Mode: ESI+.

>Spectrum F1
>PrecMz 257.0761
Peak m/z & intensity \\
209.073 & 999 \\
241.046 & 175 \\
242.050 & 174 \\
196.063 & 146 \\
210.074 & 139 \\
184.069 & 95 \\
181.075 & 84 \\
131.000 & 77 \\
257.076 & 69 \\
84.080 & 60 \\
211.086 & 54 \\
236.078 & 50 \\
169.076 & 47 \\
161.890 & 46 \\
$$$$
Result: Precursor loses CH4S to 209.073. By mass alone: 84.080 C5H10N+. No formula scored well. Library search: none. tR 3.5 min.

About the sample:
Source given for the study: Homo sapiens
MS platform: maXis
Preparation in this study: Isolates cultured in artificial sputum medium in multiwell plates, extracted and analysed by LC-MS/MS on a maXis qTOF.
Medium: artificial sputum medium
Material: culture
Data set: CF Strains ASM Media
Tags: Cystic Fibrosis, isolates, pathogen
Accession: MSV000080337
